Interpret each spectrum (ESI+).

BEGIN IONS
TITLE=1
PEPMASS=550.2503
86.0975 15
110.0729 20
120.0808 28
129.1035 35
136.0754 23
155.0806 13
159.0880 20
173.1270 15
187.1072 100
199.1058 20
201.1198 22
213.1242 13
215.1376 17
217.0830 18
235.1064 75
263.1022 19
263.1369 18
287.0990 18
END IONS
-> Ion C25H36N5O9+, likely [M+H]+ of C25H35N5O9; structure open. Likely class: Polypeptides. This scan alone may not settle the call. Estimated probability 0.89. RT = 3.0 min.
Annotated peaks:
287.0990 = C10H15N4O6+
263.1022 = C13H15N2O4+
213.1242 = C10H17N2O3+
199.1058 = C7H13N5O2+•
187.1072 = C8H15N2O3+
159.0880 = C5H11N4O2+
155.0806 = C7H11N2O2+
136.0754 = C8H10NO+
120.0808 = C8H10N+
Structure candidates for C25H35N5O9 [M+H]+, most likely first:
0.17 CC(NC(=O)C1CCCN1C(=O)C(NC(=O)C(Cc1ccccc1)NC(=O)C(N)CC(=O)O)C(C)O)C(=O)O (in silico)
0.83 not listed

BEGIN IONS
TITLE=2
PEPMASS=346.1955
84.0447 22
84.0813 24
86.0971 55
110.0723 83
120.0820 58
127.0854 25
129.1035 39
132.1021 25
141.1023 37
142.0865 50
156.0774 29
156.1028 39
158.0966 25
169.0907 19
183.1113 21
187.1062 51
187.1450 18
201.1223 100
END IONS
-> Tentative composition C15H28N3O6+. Estimated probability 0.89. RT = 3.0 min.
Annotated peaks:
201.1223 = C9H17N2O3+
158.0966 = C11H12N+
156.0774 = C6H10N3O2+
142.0865 = C7H12NO2+
141.1023 = C7H13N2O+
132.1021 = C6H14NO2+
86.0971 = C5H12N+
84.0813 = C5H10N+
84.0447 = C4H6NO+
Structure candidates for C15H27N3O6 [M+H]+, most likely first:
0.13 Leu-Asp-Val, CC(C)CC(N)C(=O)NC(CC(=O)O)C(=O)NC(C(=O)O)C(C)C
0.10 Asp-Ile-Val, CCC(C)C(NC(=O)C(N)CC(=O)O)C(=O)NC(C(=O)O)C(C)C
0.09 Asp-Val-Leu, CC(C)CC(NC(=O)C(NC(=O)C(N)CC(=O)O)C(C)C)C(=O)O
0.08 Val-Asp-Ile, CCC(C)C(NC(=O)C(CC(=O)O)NC(=O)C(N)C(C)C)C(=O)O
0.06 Asp-Leu-Val, CC(C)CC(NC(=O)C(N)CC(=O)O)C(=O)NC(C(=O)O)C(C)C
0.54 not listed

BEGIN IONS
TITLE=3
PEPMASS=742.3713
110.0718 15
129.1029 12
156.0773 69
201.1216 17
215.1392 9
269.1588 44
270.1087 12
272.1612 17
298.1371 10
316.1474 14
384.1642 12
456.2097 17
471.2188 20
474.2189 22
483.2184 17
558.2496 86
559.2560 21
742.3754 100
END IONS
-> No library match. No formula scored well. Low-mass fragments fit 129.1029 C6H13N2O+. RT = 3.0 min

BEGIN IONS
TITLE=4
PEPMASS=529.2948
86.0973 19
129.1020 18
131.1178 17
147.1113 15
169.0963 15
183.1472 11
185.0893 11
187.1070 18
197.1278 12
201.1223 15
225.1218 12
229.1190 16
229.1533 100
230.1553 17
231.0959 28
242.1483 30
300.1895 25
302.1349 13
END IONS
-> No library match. No formula scored well. Low-mass fragments fit 131.1178 C6H15N2O+. RT = 3.0 min

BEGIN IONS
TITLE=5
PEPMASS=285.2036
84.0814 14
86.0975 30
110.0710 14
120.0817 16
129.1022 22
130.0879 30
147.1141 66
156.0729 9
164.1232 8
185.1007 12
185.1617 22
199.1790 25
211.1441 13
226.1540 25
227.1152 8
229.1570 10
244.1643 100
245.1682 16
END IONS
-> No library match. No formula scored well. Low-mass fragments fit 110.0710 C5H8N3+, 84.0814 C5H10N+. RT = 3.0 min

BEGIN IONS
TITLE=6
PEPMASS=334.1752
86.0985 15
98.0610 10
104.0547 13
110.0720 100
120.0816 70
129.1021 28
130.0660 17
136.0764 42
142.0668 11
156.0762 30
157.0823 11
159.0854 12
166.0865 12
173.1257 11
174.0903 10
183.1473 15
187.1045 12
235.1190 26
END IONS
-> Tentative composition C17H24N3O4+. This ion alone may not settle the call. Estimated probability 0.79. RT = 3.0 min.
Annotated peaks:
235.1190 = C13H17NO3+•
174.0903 = C11H12NO+
166.0865 = C9H12NO2+
156.0762 = C6H10N3O2+
136.0764 = C8H10NO+
130.0660 = C9H8N+
129.1021 = C6H13N2O+
120.0816 = C8H10N+
110.0720 = C5H8N3+

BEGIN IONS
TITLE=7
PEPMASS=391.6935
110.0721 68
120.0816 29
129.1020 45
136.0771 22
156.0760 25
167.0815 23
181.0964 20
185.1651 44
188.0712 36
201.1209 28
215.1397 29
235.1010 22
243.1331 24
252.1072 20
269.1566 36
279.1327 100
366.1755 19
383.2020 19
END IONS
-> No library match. No formula scored well. Low-mass fragments fit 167.0815 C8H11N2O2+, 156.0760 C6H10N3O2+. RT = 3.1 min

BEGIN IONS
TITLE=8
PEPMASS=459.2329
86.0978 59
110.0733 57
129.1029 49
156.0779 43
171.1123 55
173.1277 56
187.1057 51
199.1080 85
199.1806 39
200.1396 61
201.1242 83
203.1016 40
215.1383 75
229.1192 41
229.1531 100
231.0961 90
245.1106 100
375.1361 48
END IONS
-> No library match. Tentative formulas, best first: C22H31N6O5+ (90% of fragment height). Low-mass fragments fit 129.1029 C6H13N2O+. RT = 3.1 min

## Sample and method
Species: Mus musculus
MS platform: maXis 4G
Extract: methanol-water (7:3)
Material: duodenum
Treatment: glycocholic acid gavage
Study: Bile acids gavage experiment
